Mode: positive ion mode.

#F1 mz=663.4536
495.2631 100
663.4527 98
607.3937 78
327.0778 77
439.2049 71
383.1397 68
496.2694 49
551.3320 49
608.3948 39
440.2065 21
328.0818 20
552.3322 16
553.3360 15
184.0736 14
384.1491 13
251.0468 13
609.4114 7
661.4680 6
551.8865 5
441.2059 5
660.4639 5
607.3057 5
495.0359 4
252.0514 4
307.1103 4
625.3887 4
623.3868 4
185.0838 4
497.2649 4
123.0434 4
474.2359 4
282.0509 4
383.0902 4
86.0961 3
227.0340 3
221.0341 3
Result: Composition C42H64O4P+; not identified further. This scan alone may not settle the call. tR 12.1 min.

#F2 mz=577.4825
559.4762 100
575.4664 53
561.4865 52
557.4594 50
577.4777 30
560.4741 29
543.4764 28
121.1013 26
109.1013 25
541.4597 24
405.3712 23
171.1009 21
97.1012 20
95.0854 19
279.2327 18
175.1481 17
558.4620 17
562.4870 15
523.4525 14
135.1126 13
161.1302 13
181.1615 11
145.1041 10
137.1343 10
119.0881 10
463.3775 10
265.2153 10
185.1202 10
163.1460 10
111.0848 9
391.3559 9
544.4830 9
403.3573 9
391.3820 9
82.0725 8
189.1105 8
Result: Tentative composition C36H65O5+. tR 12.1 min.

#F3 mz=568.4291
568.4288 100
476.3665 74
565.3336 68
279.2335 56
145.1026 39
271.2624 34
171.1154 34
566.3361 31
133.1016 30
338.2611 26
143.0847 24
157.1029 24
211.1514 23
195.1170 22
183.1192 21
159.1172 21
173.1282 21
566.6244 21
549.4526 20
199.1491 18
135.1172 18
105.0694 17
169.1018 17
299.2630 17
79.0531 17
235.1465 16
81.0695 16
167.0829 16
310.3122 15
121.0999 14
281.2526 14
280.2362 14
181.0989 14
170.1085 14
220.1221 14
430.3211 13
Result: Fragments with one fitting formula: 169.1018 C13H13+, 159.1172 C12H15+, 135.1172 C10H15+, 133.1016 C10H13+, 105.0694 C8H9+, 81.0695 C6H9+. tR 12.1 min.

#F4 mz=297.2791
247.2423 100 C18H31+
265.2526 76 C18H33O+
297.2787 49 C19H37O2+ precursor
121.1029 47
81.0701 45 C6H9+
83.0845 45
135.1184 37
109.1021 32 C8H13+
266.2537 31
163.1484 30 C12H19+
95.0866 29
123.1177 28 C9H15+
111.0800 27 C7H11O+
107.0856 27 C8H11+
139.1123 24 C9H15O+
111.1208 22
97.1023 22
205.1966 22
149.1276 19
248.2429 19
97.0657 18 C6H9O+
125.0944 17
93.0686 15
137.1329 13 C10H17+
199.1724 13
79.0534 13 C6H7+
85.1016 13 C6H13+
153.1311 13
245.2279 12
191.1745 11
177.1665 11
167.1411 10
253.2222 8
129.0899 8
107.0451 7
127.1004 7
Result: Composition C19H37O2+; not identified further. This scan alone may not settle the call. tR 12.1 min.

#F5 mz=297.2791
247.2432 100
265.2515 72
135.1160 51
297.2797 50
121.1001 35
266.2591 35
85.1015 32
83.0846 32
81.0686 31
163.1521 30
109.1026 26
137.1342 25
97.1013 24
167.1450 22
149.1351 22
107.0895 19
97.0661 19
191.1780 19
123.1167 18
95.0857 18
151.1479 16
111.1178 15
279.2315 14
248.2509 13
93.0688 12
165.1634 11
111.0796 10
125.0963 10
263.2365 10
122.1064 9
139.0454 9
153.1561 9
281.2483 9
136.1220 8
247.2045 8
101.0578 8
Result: Composition C19H37O2+; not identified further. This scan alone may not settle the call. tR 12.1 min.

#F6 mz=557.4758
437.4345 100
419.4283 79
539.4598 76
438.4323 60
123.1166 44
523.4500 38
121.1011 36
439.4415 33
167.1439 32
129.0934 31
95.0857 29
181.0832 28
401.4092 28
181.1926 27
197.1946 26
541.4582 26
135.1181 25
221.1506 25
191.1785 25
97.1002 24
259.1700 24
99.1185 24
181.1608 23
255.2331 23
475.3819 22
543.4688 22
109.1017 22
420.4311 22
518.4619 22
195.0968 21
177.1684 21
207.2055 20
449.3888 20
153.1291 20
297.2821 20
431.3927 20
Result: Fragments with one fitting formula: 123.1166 C9H15+, 121.1011 C9H13+, 109.1017 C8H13+, 95.0857 C7H11+. tR 12.3 min.

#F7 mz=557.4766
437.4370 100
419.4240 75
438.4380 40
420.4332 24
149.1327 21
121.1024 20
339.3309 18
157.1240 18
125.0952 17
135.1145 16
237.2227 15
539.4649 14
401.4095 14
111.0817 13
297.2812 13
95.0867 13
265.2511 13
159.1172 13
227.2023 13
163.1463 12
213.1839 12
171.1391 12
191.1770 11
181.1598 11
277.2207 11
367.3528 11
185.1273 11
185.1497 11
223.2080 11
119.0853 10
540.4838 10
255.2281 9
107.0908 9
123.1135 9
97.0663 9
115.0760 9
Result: Neutral losses: H2O to 539.4649. Fragments with one fitting formula: 159.1172 C12H15+, 149.1327 C11H17+, 119.0853 C9H11+, 115.0760 C6H11O2+. tR 12.3 min.

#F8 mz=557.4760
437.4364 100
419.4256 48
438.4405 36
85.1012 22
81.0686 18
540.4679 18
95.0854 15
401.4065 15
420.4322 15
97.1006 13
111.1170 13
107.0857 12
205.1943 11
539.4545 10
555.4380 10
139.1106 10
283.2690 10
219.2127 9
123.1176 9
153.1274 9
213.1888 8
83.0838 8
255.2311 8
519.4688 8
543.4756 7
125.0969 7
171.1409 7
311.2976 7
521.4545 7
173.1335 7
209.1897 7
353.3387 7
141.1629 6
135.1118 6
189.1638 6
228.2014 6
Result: Fragments with one fitting formula: 153.1274 C10H17O+, 111.1170 C8H15+, 107.0857 C8H11+, 95.0854 C7H11+, 85.1012 C6H13+. tR 12.3 min.

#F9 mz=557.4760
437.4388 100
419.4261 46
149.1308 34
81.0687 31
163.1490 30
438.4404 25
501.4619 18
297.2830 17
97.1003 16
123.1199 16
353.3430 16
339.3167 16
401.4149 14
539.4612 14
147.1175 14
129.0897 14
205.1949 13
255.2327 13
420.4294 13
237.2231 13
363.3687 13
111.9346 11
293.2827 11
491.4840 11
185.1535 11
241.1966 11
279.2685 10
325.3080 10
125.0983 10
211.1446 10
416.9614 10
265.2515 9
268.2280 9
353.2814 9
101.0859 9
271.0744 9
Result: Fragments with one fitting formula: 147.1175 C11H15+. tR 12.3 min.

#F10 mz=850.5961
184.0736 100 C5H15NO4P+
808.0041 20
833.5819 12
832.5887 11 C48H83NO8P+
124.9989 7 C2H6O4P+
185.0747 4
834.6000 4
850.6075 3
832.5193 3
808.9950 3
86.0975 3
Result: A weak lead: PC 40:6;O, C48H84NO9P, [M+H]+. This scan alone may not settle the call. tR 12.4 min.

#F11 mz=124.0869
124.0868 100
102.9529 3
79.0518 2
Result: Tentative composition C6H10N3+. This scan alone may not settle the call. tR 12.4 min.

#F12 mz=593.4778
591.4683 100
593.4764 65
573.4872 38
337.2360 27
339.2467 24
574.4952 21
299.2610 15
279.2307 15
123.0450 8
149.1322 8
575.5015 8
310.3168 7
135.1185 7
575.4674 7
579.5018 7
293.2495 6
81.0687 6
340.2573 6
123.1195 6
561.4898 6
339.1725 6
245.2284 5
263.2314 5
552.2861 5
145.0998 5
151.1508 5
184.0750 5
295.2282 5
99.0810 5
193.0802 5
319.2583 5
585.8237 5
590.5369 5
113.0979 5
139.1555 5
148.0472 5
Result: Tentative composition C36H65O6+. Much of the strong signal is not assigned to this ion. tR 12.5 min.

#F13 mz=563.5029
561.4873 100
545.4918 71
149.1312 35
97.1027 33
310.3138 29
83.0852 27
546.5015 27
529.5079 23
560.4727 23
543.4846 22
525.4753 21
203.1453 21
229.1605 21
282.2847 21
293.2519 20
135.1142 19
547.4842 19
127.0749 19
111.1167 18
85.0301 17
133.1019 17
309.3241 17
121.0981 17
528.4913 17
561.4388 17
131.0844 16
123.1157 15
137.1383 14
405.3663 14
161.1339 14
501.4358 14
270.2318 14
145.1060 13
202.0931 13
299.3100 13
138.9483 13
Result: Composition C36H67O4+; not identified further. Much of the strong signal is not assigned to this ion. tR 12.5 min.

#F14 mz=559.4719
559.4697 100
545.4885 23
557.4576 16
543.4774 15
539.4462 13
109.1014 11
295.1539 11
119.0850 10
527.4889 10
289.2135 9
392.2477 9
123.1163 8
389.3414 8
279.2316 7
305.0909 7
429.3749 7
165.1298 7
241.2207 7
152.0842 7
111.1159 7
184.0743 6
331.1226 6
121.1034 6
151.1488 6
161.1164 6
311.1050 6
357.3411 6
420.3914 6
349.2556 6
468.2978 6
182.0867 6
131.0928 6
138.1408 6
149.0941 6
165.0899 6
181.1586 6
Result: Tentative composition C36H63O4+. tR 12.5 min.

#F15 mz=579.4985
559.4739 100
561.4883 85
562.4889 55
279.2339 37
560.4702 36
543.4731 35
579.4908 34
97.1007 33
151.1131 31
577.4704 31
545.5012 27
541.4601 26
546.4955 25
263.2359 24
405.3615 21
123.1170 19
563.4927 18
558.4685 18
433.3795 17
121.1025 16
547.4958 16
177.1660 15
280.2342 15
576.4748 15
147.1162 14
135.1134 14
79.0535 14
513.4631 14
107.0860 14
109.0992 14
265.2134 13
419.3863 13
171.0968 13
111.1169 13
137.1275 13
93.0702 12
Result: Composition C36H67O5+; not identified further. tR 12.5 min.

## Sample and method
Sample origin: Homo sapiens
Instrument: maXis 4G
Preparation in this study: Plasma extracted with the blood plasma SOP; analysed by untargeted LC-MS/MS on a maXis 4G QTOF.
Clinical group: healthy
Material: blood plasma
Title: Nobel twin study blood plasma
Tags: blood, serum, twins, NAFLD, Cirrhosis
